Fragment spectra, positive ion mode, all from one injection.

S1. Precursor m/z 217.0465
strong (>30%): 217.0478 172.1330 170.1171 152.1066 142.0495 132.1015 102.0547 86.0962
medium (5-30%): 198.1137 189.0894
Low-mass fragments fit 142.0495 C6H8NO3+, 102.0547 C4H8NO2+. Formula: undetermined. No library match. Retention 151 s.

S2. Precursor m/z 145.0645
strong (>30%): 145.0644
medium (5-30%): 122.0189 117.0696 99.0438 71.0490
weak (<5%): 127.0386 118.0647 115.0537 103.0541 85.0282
Mass differences fit CO to 117.0696, CH2O to 115.0537, C2H2O to 103.0541. Fragment formulas: 117.0696 C9H9+, 115.0537 C9H7+, 103.0541 C8H7+. Ion formula C10H9O+; adduct and structure open. Retention 151 s.

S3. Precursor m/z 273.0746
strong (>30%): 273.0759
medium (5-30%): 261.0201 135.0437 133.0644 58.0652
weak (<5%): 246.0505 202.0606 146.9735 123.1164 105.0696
Main product ions: 135.0437 C8H7O2+, 133.0644 C9H9O+. Likely formula C15H12O5 ([M+H]+, ion C15H13O5+). Confidence 0.80. Retention 151 s.
Possible structures for C15H12O5 [M+H]+ (probability): alternariol monomethyl ether, COc1cc(O)c2c(=O)oc3cc(O)cc(C)c3c2c1 (15%) | Rubrofusarin, COc1cc(O)c2c(O)c3c(=O)cc(C)oc3cc2c1 (6%) | something else (79%)

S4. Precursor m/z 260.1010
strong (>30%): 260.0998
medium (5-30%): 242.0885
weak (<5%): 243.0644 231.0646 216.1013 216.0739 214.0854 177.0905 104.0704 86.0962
Ion formula probably C11H15N3NaO3+. This ion alone may not settle the call. Confidence 0.64. Retention 152 s.

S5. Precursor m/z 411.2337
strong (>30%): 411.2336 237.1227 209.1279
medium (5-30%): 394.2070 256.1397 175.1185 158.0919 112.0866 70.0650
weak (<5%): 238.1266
Mass differences fit NH3 to 394.2070. Tentative formulas, best first: C18H31N6O5+ (100% of fragment height). The first would be C18H30N6O5 as [M+H]+. Assuming C18H31N6O5+: peaks explained: 237.1227 C12H17N2O3+, 209.1279 C11H17N2O2+, 175.1185 C6H15N4O2+, 70.0650 C4H8N+. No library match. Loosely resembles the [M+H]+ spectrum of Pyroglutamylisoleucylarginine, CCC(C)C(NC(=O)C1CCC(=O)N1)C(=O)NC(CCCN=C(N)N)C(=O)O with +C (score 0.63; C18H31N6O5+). Retention 153 s.

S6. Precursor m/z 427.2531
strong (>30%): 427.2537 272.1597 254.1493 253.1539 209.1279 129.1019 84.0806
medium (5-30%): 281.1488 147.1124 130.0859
Low-mass fragments fit 130.0859 C6H12NO2+, 129.1019 C6H13N2O+, 84.0806 C5H10N+. Often a marker: 84.0806 (lysine or pipecolate immonium); isomers are possible. Tentative formulas, best first: C20H35N4O6+ (100% of fragment height). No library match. Retention 153 s.

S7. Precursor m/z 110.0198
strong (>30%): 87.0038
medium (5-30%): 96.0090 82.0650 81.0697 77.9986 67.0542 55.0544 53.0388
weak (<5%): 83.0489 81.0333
Formula: undetermined. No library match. Retention 153 s.

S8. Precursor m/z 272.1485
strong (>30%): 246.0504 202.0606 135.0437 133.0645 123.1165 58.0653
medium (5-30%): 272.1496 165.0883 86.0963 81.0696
Likely formula C13H21NO5 ([M+H]+, ion C13H22NO5+). A better scan would help confirm this. Confidence 0.70. Retention 153 s.

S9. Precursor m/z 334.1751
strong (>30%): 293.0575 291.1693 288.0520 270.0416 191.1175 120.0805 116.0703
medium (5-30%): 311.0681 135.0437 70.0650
Mass differences fit HNCO to 291.1693. Low-mass fragments fit 120.0805 C8H10N+, 116.0703 C5H10NO2+, 70.0650 C4H8N+. Often a marker: 120.0805 (phenylalanine immonium), 70.0650 (proline immonium); isomers are possible. Formula: undetermined. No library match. Retention 154 s.

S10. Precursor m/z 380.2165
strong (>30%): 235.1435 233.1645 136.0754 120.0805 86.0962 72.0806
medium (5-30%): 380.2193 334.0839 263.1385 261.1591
[M+H]+ of C19H29N3O5; a weak lead is Leu-Phe-Thr, CC(C)CC(N)C(=O)NC(Cc1ccccc1)C(=O)NC(C(=O)O)C(C)O or something close to it. Class: Polypeptides. Confidence 0.52. Retention 155 s.
Possible structures for C19H29N3O5 [M+H]+ (probability): Ile-Phe-Thr, CCC(C)C(N)C(=O)NC(Cc1ccccc1)C(=O)NC(C(=O)O)C(C)O (22%) | Leu-Phe-Thr, CC(C)CC(N)C(=O)NC(Cc1ccccc1)C(=O)NC(C(=O)O)C(C)O (19%) | something else (59%)

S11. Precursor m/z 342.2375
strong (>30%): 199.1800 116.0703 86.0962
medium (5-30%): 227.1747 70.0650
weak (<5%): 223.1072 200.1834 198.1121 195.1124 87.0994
[M+H]+ of C17H31N3O4; a weak lead is Ile-Ile-Pro, CCC(C)C(N)C(=O)NC(C(=O)N1CCCC1C(=O)O)C(C)CC or something close to it. Class: Carboxylic acids and derivatives. Confidence 0.53. Retention 155 s.
Possible structures for C17H31N3O4 [M+H]+ (probability): Ile-Ile-Pro, CCC(C)C(N)C(=O)NC(C(=O)N1CCCC1C(=O)O)C(C)CC (25%) | Ile-Leu-Pro, CCC(C)C(N)C(=O)NC(CC(C)C)C(=O)N1CCCC1C(=O)O (8%) | Leu-Ile-Pro, CCC(C)C(NC(=O)C(N)CC(C)C)C(=O)N1CCCC1C(=O)O (5%) | Leu-Leu-Pro, CC(C)CC(N)C(=O)NC(CC(C)C)C(=O)N1CCCC1C(=O)O (5%) | something else (57%)

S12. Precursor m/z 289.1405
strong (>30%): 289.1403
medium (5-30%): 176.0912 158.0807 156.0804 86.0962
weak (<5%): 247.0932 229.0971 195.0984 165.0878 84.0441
Low-mass fragments fit 158.0807 C7H12NO3+, 156.0804 C11H10N+, 86.0962 C5H12N+. Often a marker: 86.0962 (leucine or isoleucine immonium); isomers are possible. Formula: undetermined. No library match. Retention 155 s.

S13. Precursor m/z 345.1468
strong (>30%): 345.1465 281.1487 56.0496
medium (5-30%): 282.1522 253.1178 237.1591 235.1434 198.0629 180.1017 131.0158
Ion formula probably C15H25N2O5S+. Confidence 0.56. Retention 158 s.

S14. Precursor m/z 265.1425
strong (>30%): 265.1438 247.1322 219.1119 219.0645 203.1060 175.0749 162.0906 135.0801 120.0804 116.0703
Mass differences fit H2O to 247.1322. Low-mass fragments fit 135.0801 C9H11O+, 120.0804 C8H10N+, 116.0703 C5H10NO2+. Often a marker: 120.0804 (phenylalanine immonium); isomers are possible. Formula: undetermined. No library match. Retention 158 s.

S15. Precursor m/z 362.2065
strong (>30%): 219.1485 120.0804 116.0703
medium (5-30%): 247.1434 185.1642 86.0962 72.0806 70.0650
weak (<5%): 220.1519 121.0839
[M+H]+ of C19H27N3O4; a weak lead is Phe-Val-Pro, CC(C)C(NC(=O)C(N)Cc1ccccc1)C(=O)N1CCCC1C(=O)O or something close to it. Class: Carboxylic acids and derivatives. Confidence 0.51. Retention 158 s.
Possible structures for C19H27N3O4 [M+H]+ (probability): Phe-Val-Pro, CC(C)C(NC(=O)C(N)Cc1ccccc1)C(=O)N1CCCC1C(=O)O (9%) | Val-Phe-Pro, CC(C)C(N)C(=O)NC(Cc1ccccc1)C(=O)N1CCCC1C(=O)O (7%) | something else (84%)

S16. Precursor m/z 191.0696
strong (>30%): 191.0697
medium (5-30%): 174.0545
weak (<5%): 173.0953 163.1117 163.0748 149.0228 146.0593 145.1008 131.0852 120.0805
Low-mass fragments fit 131.0852 C10H11+. Formula: undetermined. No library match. Retention 158 s.

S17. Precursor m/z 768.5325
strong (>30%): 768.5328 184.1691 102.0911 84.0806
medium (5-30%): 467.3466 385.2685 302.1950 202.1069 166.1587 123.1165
Low-mass fragments fit 123.1165 C9H15+, 102.0911 C5H12NO+, 84.0806 C5H10N+. Often a marker: 84.0806 (lysine or pipecolate immonium); isomers are possible. Formula: undetermined. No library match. Retention 159 s.

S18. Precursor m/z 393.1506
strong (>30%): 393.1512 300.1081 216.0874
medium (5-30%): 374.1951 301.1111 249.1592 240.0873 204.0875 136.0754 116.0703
[M+H]+ of C16H20N6O6; best candidate, uncertain: COC(=O)NC(C(=O)OC)C(O)Cc1c(C)nc2n(C)c3nc[nH]c3c(=O)n12. Class: Carboxylic acids and derivatives. Confidence 0.64. Retention 159 s.
Possible structures for C16H20N6O6 [M+H]+ (probability): COC(=O)NC(C(=O)OC)C(O)Cc1c(C)nc2n(C)c3nc[nH]c3c(=O)n12 (64%) | COC(=O)NC(CC(O)c1c(C)nc2n(C)c3nc[nH]c3c(=O)n12)C(=O)OC (in silico) (3%) | something else (33%)

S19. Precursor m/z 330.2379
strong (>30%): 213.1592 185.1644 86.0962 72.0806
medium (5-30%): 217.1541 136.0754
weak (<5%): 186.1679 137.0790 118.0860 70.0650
Likely formula C16H31N3O4 ([M+H]+, ion C16H32N3O4+). Class: Polypeptides. Confidence 1.00. Retention 160 s.
Possible structures for C16H31N3O4 [M+H]+ (probability): Leu-Val-Val, CC(C)CC(N)C(=O)NC(C(=O)NC(C(=O)O)C(C)C)C(C)C (11%) | Ile-Val-Val, CCC(C)C(N)C(=O)NC(C(=O)NC(C(=O)O)C(C)C)C(C)C (5%) | Val-Ile-Val, CCC(C)C(NC(=O)C(N)C(C)C)C(=O)NC(C(=O)O)C(C)C (5%) | Val-Leu-Val, CC(C)CC(NC(=O)C(N)C(C)C)C(=O)NC(C(=O)O)C(C)C (3%) | something else (76%)

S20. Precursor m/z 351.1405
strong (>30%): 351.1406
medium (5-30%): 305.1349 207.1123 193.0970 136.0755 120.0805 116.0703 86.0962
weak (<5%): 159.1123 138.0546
Mass differences fit CH2O2 to 305.1349. Tentative formulas, best first: C14H19N6O5+ (86% of fragment height). The first would be C14H18N6O5 as [M+H]+. Assuming C14H19N6O5+: fragment formulas: 305.1349 C13H17N6O3+, 207.1123 C11H15N2O2+, 136.0755 C8H10NO+, 120.0805 C8H10N+, 116.0703 C5H10NO2+, 86.0962 C5H12N+. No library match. Retention 161 s.

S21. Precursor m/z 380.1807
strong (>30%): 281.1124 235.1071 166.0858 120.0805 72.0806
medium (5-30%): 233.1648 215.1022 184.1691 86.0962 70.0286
[M+H]+ of C18H25N3O6; a weak lead is Val-Asp-Phe, CC(C)C(N)C(=O)NC(CC(=O)O)C(=O)NC(Cc1ccccc1)C(=O)O or something close to it. Class: Polypeptides. Confidence 0.54. Retention 162 s.
Possible structures for C18H25N3O6 [M+H]+ (probability): Val-Asp-Phe, CC(C)C(N)C(=O)NC(CC(=O)O)C(=O)NC(Cc1ccccc1)C(=O)O (54%) | something else (46%)

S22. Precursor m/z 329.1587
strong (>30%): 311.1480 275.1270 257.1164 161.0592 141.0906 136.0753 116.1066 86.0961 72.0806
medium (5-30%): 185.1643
Mass differences fit H2O to 311.1480, 3 H2O to 275.1270. Low-mass fragments fit 141.0906 C8H13O2+, 116.1066 C6H14NO+, 86.0961 C5H12N+. Often a marker: 86.0961 (leucine or isoleucine immonium); isomers are possible. Formula: undetermined. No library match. Retention 164 s.

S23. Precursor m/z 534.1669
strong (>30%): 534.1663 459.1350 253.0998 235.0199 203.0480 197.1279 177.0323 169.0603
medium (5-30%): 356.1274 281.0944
Mass differences fit C2H5NO2 to 459.1350. Low-mass fragments fit 169.0603 C7H9N2O3+. Formula: undetermined. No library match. Retention 164 s.

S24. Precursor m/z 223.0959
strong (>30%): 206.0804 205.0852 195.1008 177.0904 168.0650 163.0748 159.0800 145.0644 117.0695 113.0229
Mass differences fit H2O to 205.0852, CO to 195.1008, CH2O2 to 177.0904, C2H4O2 to 163.0748. Likely formula C12H14O4 ([M+H]+, ion C12H15O4+). Confidence 0.84. Retention 164 s.
Possible structures for C12H14O4 [M+H]+ (probability): COC(=O)C1=CC(=O)C(C)(C2=CCCC2)O1 (7%) | COC12C=CC(CC1)CC21CC(=O)OC1=O (3%) | something else (90%)

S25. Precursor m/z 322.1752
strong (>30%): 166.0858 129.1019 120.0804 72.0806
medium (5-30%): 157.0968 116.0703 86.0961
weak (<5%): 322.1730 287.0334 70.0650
Assigned ions: 129.1019 C6H13N2O+, 120.0804 C8H10N+. [M+H]+ of C16H23N3O4; a weak lead is Val-Gly-Phe, CC(C)C(N)C(=O)NCC(=O)NC(Cc1ccccc1)C(=O)O or something close to it. Class: Polypeptides. Confidence 0.67. Retention 165 s.
Possible structures for C16H23N3O4 [M+H]+ (probability): Val-Gly-Phe, CC(C)C(N)C(=O)NCC(=O)NC(Cc1ccccc1)C(=O)O (67%) | something else (33%)

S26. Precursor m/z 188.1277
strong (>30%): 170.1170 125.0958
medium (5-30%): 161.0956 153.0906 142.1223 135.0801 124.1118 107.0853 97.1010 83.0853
Mass differences fit H2O to 170.1170, H2O + NH3 to 153.0906, CH2O2 to 142.1223, CH2O2 + H2O to 124.1118. [M+H]+ of C9H17NO3; best candidate, uncertain: 9-amino-9-oxononanoic acid, NC(=O)CCCCCCCC(=O)O. Class: Fatty Acyls. Confidence 0.50. Retention 165 s.
Possible structures for C9H17NO3 [M+H]+ (probability): 9-amino-9-oxononanoic acid, NC(=O)CCCCCCCC(=O)O (50%) | 8-amino-7-oxononanoic acid, CC(N)C(=O)CCCCCC(=O)O (7%) | 8-amino-2-methyl-8-oxooctanoic acid, CC(CCCCCC(N)=O)C(=O)O (5%) | something else (38%)

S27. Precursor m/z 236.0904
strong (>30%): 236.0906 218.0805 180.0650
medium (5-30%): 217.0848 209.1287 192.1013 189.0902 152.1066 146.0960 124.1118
Mass differences fit H2O to 218.0805, CO2 to 192.1013. Ion formula C12H14NO4+; adduct and structure open. A better scan would help confirm this. Confidence 0.93. Retention 165 s.

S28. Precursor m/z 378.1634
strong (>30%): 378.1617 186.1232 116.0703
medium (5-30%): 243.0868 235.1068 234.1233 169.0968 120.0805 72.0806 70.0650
Low-mass fragments fit 120.0805 C8H10N+, 116.0703 C5H10NO2+, 72.0806 C4H10N+. Often a marker: 120.0805 (phenylalanine immonium); isomers are possible. Formula: undetermined. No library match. Retention 165 s.

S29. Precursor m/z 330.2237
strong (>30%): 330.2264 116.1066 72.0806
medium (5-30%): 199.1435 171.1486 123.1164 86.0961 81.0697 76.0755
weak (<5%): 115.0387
Low-mass fragments fit 123.1164 C9H15+, 116.1066 C6H14NO+, 72.0806 C4H10N+. Formula: undetermined. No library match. Retention 166 s.

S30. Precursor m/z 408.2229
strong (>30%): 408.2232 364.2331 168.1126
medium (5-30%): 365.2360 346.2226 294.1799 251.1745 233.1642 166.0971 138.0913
Mass differences fit CO2 to 364.2331. Low-mass fragments fit 168.1126 C8H14N3O+, 166.0971 C8H12N3O+, 138.0913 C8H12NO+. Tentative formulas, best first: C19H30N5O5+ (92% of fragment height). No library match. Retention 166 s.

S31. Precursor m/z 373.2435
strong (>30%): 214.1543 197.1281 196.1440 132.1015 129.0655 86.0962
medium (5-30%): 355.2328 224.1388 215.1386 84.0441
Mass differences fit H2O to 355.2328. [M+H]+ of C17H32N4O5; a weak lead is Gln-Leu-Ile, CCC(C)C(NC(=O)C(CC(C)C)NC(=O)C(N)CCC(N)=O)C(=O)O or something close to it. Confidence 0.52. Retention 167 s.
Possible structures for C17H32N4O5 [M+H]+ (probability): Gln-Ile-Leu, CCC(C)C(NC(=O)C(N)CCC(N)=O)C(=O)NC(CC(C)C)C(=O)O (8%) | Gln-Leu-Ile, CCC(C)C(NC(=O)C(CC(C)C)NC(=O)C(N)CCC(N)=O)C(=O)O (5%) | Gln-Leu-Leu, CC(C)CC(NC(=O)C(CC(C)C)NC(=O)C(N)CCC(N)=O)C(=O)O (5%) | something else (82%)

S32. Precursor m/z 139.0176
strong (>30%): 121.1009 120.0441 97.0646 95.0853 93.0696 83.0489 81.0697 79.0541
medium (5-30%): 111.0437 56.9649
Formula: undetermined. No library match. Retention 167 s.

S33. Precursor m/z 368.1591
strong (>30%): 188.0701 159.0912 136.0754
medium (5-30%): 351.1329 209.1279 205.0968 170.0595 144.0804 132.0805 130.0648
Mass differences fit NH3 to 351.1329. [M+H]+ of C20H21N3O4; a weak lead is Tryptophyltyrosine, NC(Cc1c[nH]c2ccccc12)C(=O)NC(Cc1ccc(O)cc1)C(=O)O or something close to it. Class: Carboxylic acids and derivatives. Confidence 0.67. Retention 167 s.
Possible structures for C20H21N3O4 [M+H]+ (probability): Tryptophyltyrosine, NC(Cc1c[nH]c2ccccc12)C(=O)NC(Cc1ccc(O)cc1)C(=O)O (67%) | YW dipeptide, NC(Cc1ccc(O)cc1)C(=O)NC(Cc1c[nH]c2ccccc12)C(=O)O (4%) | something else (29%)

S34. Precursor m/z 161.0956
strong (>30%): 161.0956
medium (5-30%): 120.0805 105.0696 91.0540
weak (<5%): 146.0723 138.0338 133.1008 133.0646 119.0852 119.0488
Mass differences fit CO to 133.1008, C2H4 to 133.0646, C2H2O to 119.0852, C3H6 to 119.0488. Low-mass fragments fit 120.0805 C8H10N+, 105.0696 C8H9+, 91.0540 C7H7+. Often a marker: 120.0805 (phenylalanine immonium), 91.0540 (benzyl or tropylium); isomers are possible. Formula: undetermined. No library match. Retention 167 s.

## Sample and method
Source: Alternaria
Mass spectrometer: Q Exactive
Time: 3 weeks
Extract: ethyl acetate
Method: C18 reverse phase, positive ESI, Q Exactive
Material: fungal culture extract
Title: Chemical and Genetic Fungal Diversity
